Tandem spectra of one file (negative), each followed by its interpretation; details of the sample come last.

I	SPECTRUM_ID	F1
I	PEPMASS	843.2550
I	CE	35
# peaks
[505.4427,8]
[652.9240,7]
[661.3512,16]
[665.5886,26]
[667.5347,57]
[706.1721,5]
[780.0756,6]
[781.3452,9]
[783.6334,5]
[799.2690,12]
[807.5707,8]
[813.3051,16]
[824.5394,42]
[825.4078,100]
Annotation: Best ion formula, uncertain: C37H47O22-. Much of the strong signal is not assigned to this ion. It comes off at 45.7 min.

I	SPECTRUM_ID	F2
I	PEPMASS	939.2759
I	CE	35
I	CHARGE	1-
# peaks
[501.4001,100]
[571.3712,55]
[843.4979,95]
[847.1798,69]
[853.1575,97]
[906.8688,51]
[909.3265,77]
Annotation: Best ion formula, uncertain: C42H51O24-. A better scan would help confirm this. Much of the strong signal is not assigned to this ion. It comes off at 45.8 min.

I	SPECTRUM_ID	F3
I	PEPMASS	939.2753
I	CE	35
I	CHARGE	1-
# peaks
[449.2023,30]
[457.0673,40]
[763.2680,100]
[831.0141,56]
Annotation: Best ion formula, uncertain: C42H51O24-. A better scan would help confirm this. It comes off at 45.8 min.

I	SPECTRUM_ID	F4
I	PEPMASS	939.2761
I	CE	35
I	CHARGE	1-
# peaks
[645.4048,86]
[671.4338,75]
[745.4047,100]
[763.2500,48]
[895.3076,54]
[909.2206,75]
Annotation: Best ion formula, uncertain: C42H51O24-. A better scan would help confirm this. Much of the strong signal is not assigned to this ion. It comes off at 45.8 min.

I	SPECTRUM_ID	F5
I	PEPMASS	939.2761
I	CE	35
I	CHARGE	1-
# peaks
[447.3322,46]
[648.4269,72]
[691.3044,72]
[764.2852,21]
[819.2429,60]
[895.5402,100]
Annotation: Best ion formula, uncertain: C42H51O24-. A better scan would help confirm this. Much of the strong signal is not assigned to this ion. It comes off at 45.8 min.

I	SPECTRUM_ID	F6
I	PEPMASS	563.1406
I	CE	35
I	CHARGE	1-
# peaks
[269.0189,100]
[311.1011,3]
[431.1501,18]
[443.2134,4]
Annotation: Best ion formula, uncertain: C26H27O14-. A better scan would help confirm this. Much of the strong signal is not assigned to this ion. It comes off at 46.0 min.

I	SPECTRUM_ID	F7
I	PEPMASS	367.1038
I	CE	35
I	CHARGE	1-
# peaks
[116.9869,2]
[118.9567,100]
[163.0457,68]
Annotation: Best ion formula, uncertain: C17H19O9-. Much of the strong signal is not assigned to this ion. It comes off at 46.0 min.

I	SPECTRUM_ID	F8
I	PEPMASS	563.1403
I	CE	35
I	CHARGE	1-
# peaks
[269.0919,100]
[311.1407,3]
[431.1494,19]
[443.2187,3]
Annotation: Best ion formula, uncertain: C26H27O14-. A better scan would help confirm this. Much of the strong signal is not assigned to this ion. It comes off at 46.0 min.

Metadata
Listed for the study as a whole: Petroselinum crispum, blank sample
Instrument: LTQ-FT (Thermo Fisher Scientific)
This injection: tissue: shoot; treatment: greenhouse grown; cultivar: Paramount; organism: Petroselinum crispum
Data set: LC-MS analysis of parsley
